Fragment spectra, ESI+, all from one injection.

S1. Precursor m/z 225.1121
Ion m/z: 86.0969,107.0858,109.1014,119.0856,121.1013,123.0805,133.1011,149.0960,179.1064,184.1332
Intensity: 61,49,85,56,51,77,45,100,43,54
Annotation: Neutral losses: CH2O2 to 179.1064. Small ions: 119.0856 C9H11+, 109.1014 C8H13+, 107.0858 C8H11+, 86.0969 C5H12N+. Often a marker: 86.0969 (leucine or isoleucine immonium); isomers are possible. No confident formula. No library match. RT 2.8 min.

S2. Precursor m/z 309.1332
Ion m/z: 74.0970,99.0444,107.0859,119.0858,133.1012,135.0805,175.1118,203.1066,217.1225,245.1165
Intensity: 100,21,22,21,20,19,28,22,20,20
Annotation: Tentative composition C16H21O6+. RT 2.8 min.
Annotated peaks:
217.1225: C14H17O2+
203.1066: C13H15O2+
175.1118: C12H15O+
119.0858: C9H11+
107.0859: C8H11+
99.0444: C5H7O2+

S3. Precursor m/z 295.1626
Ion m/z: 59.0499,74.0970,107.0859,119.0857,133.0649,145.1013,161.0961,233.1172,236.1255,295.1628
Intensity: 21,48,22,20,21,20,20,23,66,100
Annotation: Small ions: 107.0859 C8H11+, 74.0970 C4H12N+. No confident formula. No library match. RT 2.8 min.

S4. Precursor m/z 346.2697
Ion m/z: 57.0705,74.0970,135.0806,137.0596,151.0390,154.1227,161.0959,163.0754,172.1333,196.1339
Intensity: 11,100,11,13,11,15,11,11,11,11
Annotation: Small ions: 172.1333 C9H18NO2+, 154.1227 C9H16NO+, 74.0970 C4H12N+. Ranked ion formulas (unconfirmed): C17H36N3O4+, score 0.39. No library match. RT 2.8 min.

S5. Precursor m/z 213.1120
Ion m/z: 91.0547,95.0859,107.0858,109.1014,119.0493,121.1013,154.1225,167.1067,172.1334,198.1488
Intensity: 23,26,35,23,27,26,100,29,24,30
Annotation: Composition C11H17O4+; not identified further. RT 2.8 min.
Annotated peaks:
167.1067: C10H15O2+
119.0493: C8H7O+
109.1014: C8H13+
107.0858: C8H11+
95.0859: C7H11+
91.0547: C7H7+

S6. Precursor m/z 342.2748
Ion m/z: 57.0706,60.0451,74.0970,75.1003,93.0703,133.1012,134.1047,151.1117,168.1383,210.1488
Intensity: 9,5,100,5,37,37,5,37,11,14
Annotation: Ranked ion formulas (unconfirmed): C18H36N3O3+, score 0.60. Top candidate: [M+H]+ of C18H35N3O3. If C18H36N3O3+: main product ions: 210.1488 C12H20NO2+, 168.1383 C10H18NO+, 151.1117 C10H15O+, 93.0703 C7H9+, 74.0970 C4H12N+, 60.0451 C2H6NO+, 57.0706 C4H9+. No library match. RT 2.9 min.

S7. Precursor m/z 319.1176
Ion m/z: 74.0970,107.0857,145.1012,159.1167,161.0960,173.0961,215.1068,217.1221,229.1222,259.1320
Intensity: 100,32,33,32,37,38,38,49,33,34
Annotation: Tentative composition C17H19O6+. RT 2.9 min.
Annotated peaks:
229.1222: C15H17O2+
217.1221: C14H17O2+
215.1068: C14H15O2+
173.0961: C12H13O+
161.0960: C11H13O+
107.0857: C8H11+

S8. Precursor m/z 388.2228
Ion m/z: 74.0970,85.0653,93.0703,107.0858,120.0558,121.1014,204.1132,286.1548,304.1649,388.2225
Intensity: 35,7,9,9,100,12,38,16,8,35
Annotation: Tentative composition C21H30N3O4+. RT 2.9 min.
Annotated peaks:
388.2225: C21H30N3O4+ precursor
286.1548: C16H20N3O2+
204.1132: C11H14N3O+
120.0558: C6H6N3+
107.0858: C8H11+
93.0703: C7H9+
85.0653: C5H9O+
74.0970: C4H12N+
Ranked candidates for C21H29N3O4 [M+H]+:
diethyl 2-[6-(benzotriazol-1-yl)oct-7-enyl]propanedioate, C=CC(CCCCCC(C(=O)OCC)C(=O)OCC)n1nnc2ccccc21, p=0.37
O=C(O)CCCC=CCC1C2CCC(O2)C1CNNC(=O)Nc1ccccc1, p=0.08
something else, p=0.55

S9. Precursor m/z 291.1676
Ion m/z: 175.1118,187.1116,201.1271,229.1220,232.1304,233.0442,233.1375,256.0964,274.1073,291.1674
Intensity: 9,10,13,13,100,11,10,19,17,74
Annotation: No confident formula. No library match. RT 2.9 min.

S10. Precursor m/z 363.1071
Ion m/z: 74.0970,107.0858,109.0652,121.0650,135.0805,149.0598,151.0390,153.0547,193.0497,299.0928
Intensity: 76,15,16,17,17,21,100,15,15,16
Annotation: Tentative composition C18H19O8+. RT 2.9 min.
Annotated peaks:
299.0928: C17H15O5+
193.0497: C10H9O4+
153.0547: C8H9O3+
151.0390: C8H7O3+
149.0598: C9H9O2+
121.0650: C8H9O+
109.0652: C7H9O+
107.0858: C8H11+

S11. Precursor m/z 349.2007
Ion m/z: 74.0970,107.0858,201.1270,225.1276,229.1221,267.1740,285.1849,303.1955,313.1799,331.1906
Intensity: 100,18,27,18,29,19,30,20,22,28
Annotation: Ion C20H29O5+, likely [M+H]+ of C20H28O5; structure open. RT 2.9 min.
Annotated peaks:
331.1906: C20H27O4+
313.1799: C20H25O3+
303.1955: C19H27O3+
285.1849: C19H25O2+
267.1740: C19H23O+
229.1221: C15H17O2+
201.1270: C14H17O+
107.0858: C8H11+
Ranked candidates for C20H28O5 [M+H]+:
CC(C)C12C=C3C(O)CC4C5(C)CCC(OC5=O)C4(C)C3(CC1)OO2, p=0.06
Tricholomalide A, C=C1COC2C3C(=O)CC(C(C)C)C3(C)CC3OC(=O)CC3(C)C12O, p=0.05
Tricholomalide B, C=C(CO)C1(O)C=C2C(=O)CC(C(C)C)C2(C)CC2OC(=O)CC21C, p=0.04
something else, p=0.85

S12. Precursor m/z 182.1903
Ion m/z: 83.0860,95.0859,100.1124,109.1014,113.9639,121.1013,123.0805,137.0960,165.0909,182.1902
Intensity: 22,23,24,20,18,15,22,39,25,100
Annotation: Composition C12H24N+; not identified further. RT 2.9 min.

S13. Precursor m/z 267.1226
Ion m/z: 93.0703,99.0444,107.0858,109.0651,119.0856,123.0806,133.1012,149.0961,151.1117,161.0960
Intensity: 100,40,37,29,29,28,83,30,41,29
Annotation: Ion C14H19O5+, likely [M+H]+ of C14H18O5; structure open. RT 2.9 min.
Annotated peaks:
161.0960: C11H13O+
151.1117: C10H15O+
119.0856: C9H11+
109.0651: C7H9O+
107.0858: C8H11+
99.0444: C5H7O2+
93.0703: C7H9+

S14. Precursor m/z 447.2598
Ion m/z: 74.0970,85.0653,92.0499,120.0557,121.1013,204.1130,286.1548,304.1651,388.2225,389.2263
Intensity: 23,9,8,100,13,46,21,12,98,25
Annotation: Small ions: 120.0557 C6H6N3+, 92.0499 C6H6N+, 85.0653 C5H9O+, 74.0970 C4H12N+. No confident formula. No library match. RT 2.9 min.

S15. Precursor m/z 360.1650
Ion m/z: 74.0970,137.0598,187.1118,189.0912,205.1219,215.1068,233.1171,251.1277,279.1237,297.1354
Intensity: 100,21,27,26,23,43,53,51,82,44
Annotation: Tentative composition C16H26NO8+. RT 2.9 min.
Annotated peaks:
279.1237: C15H19O5+
251.1277: C14H19O4+
233.1171: C14H17O3+
215.1068: C14H15O2+
205.1219: C13H17O2+
189.0912: C12H13O2+
187.1118: C13H15O+
137.0598: C8H9O2+

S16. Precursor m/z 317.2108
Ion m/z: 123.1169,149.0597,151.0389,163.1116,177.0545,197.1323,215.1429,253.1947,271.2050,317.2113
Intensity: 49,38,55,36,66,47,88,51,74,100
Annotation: Ion C20H29O3+, likely [M+H]+ of C20H28O3; structure open. RT 2.9 min.
Annotated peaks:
317.2113: C20H29O3+ precursor
253.1947: C19H25+
215.1429: C15H19O+
197.1323: C15H17+
177.0545: C10H9O3+
163.1116: C11H15O+
151.0389: C8H7O3+
149.0597: C9H9O2+
123.1169: C9H15+
Ranked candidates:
7-oxo-13-epi-pimara-8,15-dien-18-oic acid, C=CC1(C)CCC2=C(C1)C(=O)CC1C(C)(C(=O)O)CCCC21C as [M+H]+, p=0.11
CC(C)C1C=CC2=C(CCC3C(C)(C(=O)O)CCCC23C)C1=O as [M+H]+, p=0.08
C=CC1(C)CCC2=C(CCC3C(C)(C(=O)O)CCCC23C)C1=O as [M+H]+, p=0.05
C=C1C(=O)C23CCC4C(C)(C(=O)O)CCCC4(C)C2CCC1C3 as [M+H]+, p=0.04
CC(C)C1(O)C=C2C(=O)CC3C(C)(C(=O)O)CCCC3(C)C2CC1 as [M+H-H2O]+, p=0.04
something else, p=0.68

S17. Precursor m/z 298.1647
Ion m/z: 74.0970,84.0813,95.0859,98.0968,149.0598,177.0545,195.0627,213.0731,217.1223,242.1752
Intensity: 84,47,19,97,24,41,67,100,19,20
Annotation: Tentative composition C15H24NO5+. RT 2.9 min.
Annotated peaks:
242.1752: C13H24NO3+
217.1223: C14H17O2+
149.0598: C9H9O2+
95.0859: C7H11+

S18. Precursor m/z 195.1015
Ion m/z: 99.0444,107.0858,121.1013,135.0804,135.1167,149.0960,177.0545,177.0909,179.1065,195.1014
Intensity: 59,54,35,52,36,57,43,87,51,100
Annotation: Ion C11H15O3+, likely [M+H]+ of C11H14O3; structure open. RT 3.0 min.
Annotated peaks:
195.1014: C11H15O3+ precursor
177.0909: C11H13O2+
107.0858: C8H11+
99.0444: C5H7O2+
Ranked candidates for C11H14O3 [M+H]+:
Dehydrololiolide, (R)-, CC1(C)CC(=O)CC2(C)OC(=O)C=C12, p=0.26
something else, p=0.74

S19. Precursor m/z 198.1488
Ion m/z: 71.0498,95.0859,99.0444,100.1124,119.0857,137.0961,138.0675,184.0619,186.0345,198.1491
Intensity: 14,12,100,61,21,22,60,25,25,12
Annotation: Ion C11H20NO2+, likely [M+H]+ of C11H19NO2; structure open. RT 3.0 min.
Annotated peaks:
198.1491: C11H20NO2+ precursor
138.0675: C8H10O2+•
137.0961: C9H13O+
119.0857: C9H11+
100.1124: C6H14N+
99.0444: C5H7O2+
95.0859: C7H11+
71.0498: C4H7O+
Ranked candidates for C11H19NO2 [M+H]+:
N-cyclohexyl-4-oxopentanamide, CC(=O)CCC(=O)NC1CCCCC1, p=0.19
something else, p=0.81

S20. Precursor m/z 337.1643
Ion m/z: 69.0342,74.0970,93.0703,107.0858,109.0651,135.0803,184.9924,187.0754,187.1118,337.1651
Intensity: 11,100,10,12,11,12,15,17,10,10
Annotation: Ion C18H25O6+, likely [M+H]+ of C18H24O6; structure open. Some main peaks are unassigned, so the spectrum may be mixed. RT 3.0 min.

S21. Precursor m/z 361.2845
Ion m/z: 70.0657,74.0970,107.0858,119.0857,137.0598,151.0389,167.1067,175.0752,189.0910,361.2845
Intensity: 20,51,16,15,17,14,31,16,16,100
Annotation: Tentative composition C22H37N2O2+. The call may need more than this one scan. RT 3.0 min.
Annotated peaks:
361.2845: C22H37N2O2+ precursor
189.0910: C12H13O2+
175.0752: C11H11O2+
167.1067: C10H15O2+
137.0598: C8H9O2+
119.0857: C9H11+
107.0858: C8H11+
74.0970: C4H12N+
70.0657: C4H8N+

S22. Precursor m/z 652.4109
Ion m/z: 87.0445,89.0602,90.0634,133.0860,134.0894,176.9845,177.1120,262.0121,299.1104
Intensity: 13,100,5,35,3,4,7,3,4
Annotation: Likely HO-PEG14-OH, OCCOCCOCCOCCOCCOCCOCCOCCOCCOCCOCCOCCOCCOCCO (C28H58O15, [M+NH4]+). Likely class: Organooxygen compounds. RT 3.0 min.
Annotated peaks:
177.1120: C8H17O4+ (*CCOCCOCCOCCO)
89.0602: C4H9O2+ (*CCOCCO)
87.0445: C4H7O2+
Ranked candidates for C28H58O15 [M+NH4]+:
HO-PEG14-OH, OCCOCCOCCOCCOCCOCCOCCOCCOCCOCCOCCOCCOCCOCCO, p=0.84
something else, p=0.16

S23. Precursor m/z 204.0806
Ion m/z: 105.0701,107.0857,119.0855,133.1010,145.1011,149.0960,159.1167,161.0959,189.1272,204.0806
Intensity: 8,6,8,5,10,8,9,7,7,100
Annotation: Small ions: 107.0857 C8H11+. No confident formula. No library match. RT 3.0 min.

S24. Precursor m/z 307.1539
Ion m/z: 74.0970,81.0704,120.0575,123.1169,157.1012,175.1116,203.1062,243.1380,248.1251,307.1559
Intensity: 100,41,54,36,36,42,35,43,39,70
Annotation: Ion C17H23O5+, likely [M+H]+ of C17H22O5; structure open. RT 3.0 min.
Annotated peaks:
307.1559: C17H23O5+ precursor
243.1380: C16H19O2+
203.1062: C13H15O2+
175.1116: C12H15O+
157.1012: C12H13+
123.1169: C9H15+
120.0575: C8H8O+•
81.0704: C6H9+

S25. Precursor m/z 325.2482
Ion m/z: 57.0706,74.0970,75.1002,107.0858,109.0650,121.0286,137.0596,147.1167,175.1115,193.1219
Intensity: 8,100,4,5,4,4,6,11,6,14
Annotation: Tentative composition C18H33N2O3+. RT 3.0 min.
Annotated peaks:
193.1219: C12H17O2+
175.1115: C12H15O+
147.1167: C11H15+
137.0596: C8H9O2+
121.0286: C7H5O2+
107.0858: C8H11+
74.0970: C4H12N+
57.0706: C4H9+

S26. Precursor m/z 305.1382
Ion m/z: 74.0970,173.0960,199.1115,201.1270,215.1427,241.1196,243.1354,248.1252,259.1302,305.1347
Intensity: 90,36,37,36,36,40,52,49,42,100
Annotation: Neutral losses: C5H8O4 to 173.0960. Small ions: 173.0960 C12H13O+, 74.0970 C4H12N+. No confident formula. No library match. RT 3.0 min.

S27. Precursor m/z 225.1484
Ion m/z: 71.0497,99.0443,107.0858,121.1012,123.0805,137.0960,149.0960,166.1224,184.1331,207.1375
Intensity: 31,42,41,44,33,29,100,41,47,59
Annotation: Neutral losses: H2O to 207.1375. Small ions: 137.0960 C9H13O+, 107.0858 C8H11+, 99.0443 C5H7O2+, 71.0497 C4H7O+. No confident formula. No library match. RT 3.1 min.

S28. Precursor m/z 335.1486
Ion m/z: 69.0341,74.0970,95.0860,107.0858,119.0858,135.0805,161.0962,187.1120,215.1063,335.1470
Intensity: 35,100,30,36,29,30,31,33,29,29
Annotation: Tentative composition C18H23O6+. RT 3.1 min.
Annotated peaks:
335.1470: C18H23O6+ precursor
215.1063: C14H15O2+
187.1120: C13H15O+
161.0962: C11H13O+
119.0858: C9H11+
107.0858: C8H11+
95.0860: C7H11+
69.0341: C4H5O+

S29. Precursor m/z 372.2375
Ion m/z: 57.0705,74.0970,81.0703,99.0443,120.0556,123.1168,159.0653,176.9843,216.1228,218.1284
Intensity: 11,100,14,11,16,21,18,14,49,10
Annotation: Tentative composition C19H34NO6+. RT 3.1 min.
Annotated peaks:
216.1228: C10H18NO4+
159.0653: C7H11O4+
123.1168: C9H15+
99.0443: C5H7O2+
81.0703: C6H9+
74.0970: C4H12N+
57.0705: C4H9+

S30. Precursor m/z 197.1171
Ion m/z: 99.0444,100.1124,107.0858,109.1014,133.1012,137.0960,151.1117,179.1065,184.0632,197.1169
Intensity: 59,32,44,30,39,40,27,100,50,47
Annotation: Ion C11H17O3+, likely [M+H]+ of C11H16O3; structure open. RT 3.1 min.
Annotated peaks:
197.1169: C11H17O3+ precursor
179.1065: C11H15O2+
151.1117: C10H15O+
137.0960: C9H13O+
109.1014: C8H13+
107.0858: C8H11+
99.0444: C5H7O2+
Ranked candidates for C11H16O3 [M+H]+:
Loliolide, CC1(C)CC(O)CC2(C)OC(=O)C=C12, p=0.45
something else, p=0.55

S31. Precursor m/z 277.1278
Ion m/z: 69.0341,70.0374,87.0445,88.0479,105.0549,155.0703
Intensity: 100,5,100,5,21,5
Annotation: [M+H]+ of C12H20O7; best candidate, uncertain: 3R-[3R-(3R-Hydroxybutyryloxy)-butyryloxy)buteric acid, CC(O)CC(=O)OC(C)CC(=O)OC(C)CC(=O)O. RT 3.1 min.
Annotated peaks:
155.0703: C8H11O3+
105.0549: C4H9O3+
87.0445: C4H7O2+
69.0341: C4H5O+
Ranked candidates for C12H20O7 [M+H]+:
3R-[3R-(3R-Hydroxybutyryloxy)-butyryloxy)buteric acid, CC(O)CC(=O)OC(C)CC(=O)OC(C)CC(=O)O, p=0.58
something else, p=0.42

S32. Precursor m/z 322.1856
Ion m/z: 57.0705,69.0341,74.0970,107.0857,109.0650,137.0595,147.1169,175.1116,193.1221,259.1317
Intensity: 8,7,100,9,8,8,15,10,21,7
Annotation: Tentative composition C14H28NO7+. The call may need more than this one scan. RT 3.1 min.
Annotated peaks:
193.1221: C12H17O2+
175.1116: C12H15O+
147.1169: C11H15+
137.0595: C8H9O2+
109.0650: C7H9O+
107.0857: C8H11+
69.0341: C4H5O+
57.0705: C4H9+

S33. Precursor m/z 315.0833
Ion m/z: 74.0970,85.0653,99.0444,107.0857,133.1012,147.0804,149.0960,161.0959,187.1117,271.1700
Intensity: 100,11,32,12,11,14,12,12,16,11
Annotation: Small ions: 107.0857 C8H11+, 99.0444 C5H7O2+, 85.0653 C5H9O+, 74.0970 C4H12N+. No confident formula. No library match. RT 3.1 min.

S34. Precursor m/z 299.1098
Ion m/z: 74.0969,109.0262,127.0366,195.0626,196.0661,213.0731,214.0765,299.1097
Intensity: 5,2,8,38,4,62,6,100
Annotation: Tentatively 3R-[3R-(3R-Hydroxybutyryloxy)-butyryloxy)buteric acid, CC(O)CC(=O)OC(C)CC(=O)OC(C)CC(=O)O or a related isomer (C12H20O7, [M+Na]+). RT 3.1 min.
Annotated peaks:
299.1097: C12H20NaO7+ precursor
213.0731: C8H14NaO5+
195.0626: C8H12NaO4+
127.0366: C4H8NaO3+
Ranked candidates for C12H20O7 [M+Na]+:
3R-[3R-(3R-Hydroxybutyryloxy)-butyryloxy)buteric acid, CC(O)CC(=O)OC(C)CC(=O)OC(C)CC(=O)O, p=0.29
something else, p=0.71

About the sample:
Source given for the study: environmental samples
Acquired on: Q Exactive HF
Preparation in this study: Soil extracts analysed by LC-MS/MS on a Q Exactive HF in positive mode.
This injection: material: forest soil; setting: forest; method: positive mode LC-MS/MS, Q Exactive HF
Project: Tuebingen Forest Soil Meta-Metabolome
